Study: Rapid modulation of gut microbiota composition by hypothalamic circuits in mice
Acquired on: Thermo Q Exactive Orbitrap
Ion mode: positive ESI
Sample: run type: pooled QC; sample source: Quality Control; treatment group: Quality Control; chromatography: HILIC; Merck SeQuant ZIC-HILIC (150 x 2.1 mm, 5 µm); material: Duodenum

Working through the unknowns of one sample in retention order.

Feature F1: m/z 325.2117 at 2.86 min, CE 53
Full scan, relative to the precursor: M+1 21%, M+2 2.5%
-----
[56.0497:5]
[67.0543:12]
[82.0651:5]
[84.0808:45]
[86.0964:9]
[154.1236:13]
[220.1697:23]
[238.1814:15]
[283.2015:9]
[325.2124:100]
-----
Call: Mass differences fit C2H2O to 283.2015. Low-mass fragments fit 86.0964 C5H12N+, 84.0808 C5H10N+, 82.0651 C5H8N+, 67.0543 C5H7+, 56.0497 C3H6N+. Often a marker: 86.0964 (leucine or isoleucine immonium), 84.0808 (lysine or pipecolate immonium); isomers are possible. No formula scored well. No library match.

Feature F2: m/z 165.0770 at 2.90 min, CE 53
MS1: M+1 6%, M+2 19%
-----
[55.0296:5] "C2H3N2+"
[58.0654:4]
[59.0624:6]
[59.9988:4]
[69.0449:7] "C3H5N2+ loss of C4H4N2O"
[81.0446:6] "C4H5N2+ loss of C3H4N2O"
[108.0558:5] "C5H6N3+ loss of C2H3NO"
[124.0507:11] "C5H6N3O+ loss of C2H3N"
[124.0583:6]
[165.0773:100] "C7H9N4O+ (precursor)"
-----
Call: Ion formula probably C7H9N4O+.

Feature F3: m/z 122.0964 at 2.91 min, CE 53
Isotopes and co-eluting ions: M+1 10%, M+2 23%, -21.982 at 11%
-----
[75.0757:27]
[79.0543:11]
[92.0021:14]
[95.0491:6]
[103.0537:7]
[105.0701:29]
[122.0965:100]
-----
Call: The ion is C8H12N+.

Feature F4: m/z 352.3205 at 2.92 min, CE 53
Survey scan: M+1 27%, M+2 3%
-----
[55.0546:8] "C4H7+"
[67.0546:28] "C5H7+"
[70.0653:15] "C4H8N+"
[72.0810:75] "C4H10N+"
[79.0542:9] "C6H7+"
[81.0699:12] "C6H9+"
[90.0914:15] "C4H12NO+"
[92.0049:10]
[95.0859:13] "C7H11+"
[352.3218:100] "C22H42NO2+ (precursor)"
-----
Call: Tentatively 2-(dimethylamino)ethyl (9Z,12Z)-octadeca-9,12-dienoate, CCCCCC=CCC=CCCCCCCCC(=O)OCCN(C)C or a related isomer (C22H41NO2, [M+H]+). Likely class: Fatty Acyls.
Candidates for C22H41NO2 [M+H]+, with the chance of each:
  2-(dimethylamino)ethyl (9Z,12Z)-octadeca-9,12-dienoate, CCCCCC=CCC=CCCCCCCCC(=O)OCCN(C)C: 0.55
  N-(1-hydroxybutan-2-yl)octadeca-9,12-dienamide, CCCCCC=CCC=CCCCCCCCC(=O)NC(CC)CO: 0.05
  none of these: 0.40

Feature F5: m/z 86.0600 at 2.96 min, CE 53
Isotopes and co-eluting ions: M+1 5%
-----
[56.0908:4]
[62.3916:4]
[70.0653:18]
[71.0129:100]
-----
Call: Ion formula probably C4H8NO+. Much of the strong signal is not assigned to this ion.

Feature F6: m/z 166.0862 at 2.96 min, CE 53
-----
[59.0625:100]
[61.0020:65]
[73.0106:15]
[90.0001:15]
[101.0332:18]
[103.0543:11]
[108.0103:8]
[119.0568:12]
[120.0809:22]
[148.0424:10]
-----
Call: Likely formula C9H11NO2 ([M+H]+, ion C9H12NO2+). Much of the strong signal is not assigned to this ion. The spectrum may be mixed.

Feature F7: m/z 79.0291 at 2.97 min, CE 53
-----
[52.0187:100] "C3H2N+ loss of HCN"
[65.5309:8]
[75.0493:10]
[79.0290:11] "C4H3N2+ (precursor)"
-----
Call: The ion is C4H3N2+. This scan alone may not settle the call.

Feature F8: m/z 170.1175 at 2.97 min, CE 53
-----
[55.0547:24] "C4H7+"
[82.0653:14] "C5H8N+ loss of C4H8O2"
[84.0447:14] "C4H6NO+ loss of C5H10O"
[94.0655:24] "C6H8N+ loss of C3H8O2"
[96.0808:28] "C6H10N+ loss of C3H6O2"
[110.0969:22] "C7H12N+ loss of C2H4O2"
[112.0757:36] "C6H10NO+ loss of C3H6O"
[124.0759:100] "C7H10NO+ loss of C2H6O"
[152.1074:32] "C9H14NO+ loss of H2O"
[170.1174:43] "C9H16NO2+ (precursor)"
-----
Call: Likely formula C9H15NO2 ([M+H]+, ion C9H16NO2+). The spectrum may be mixed.
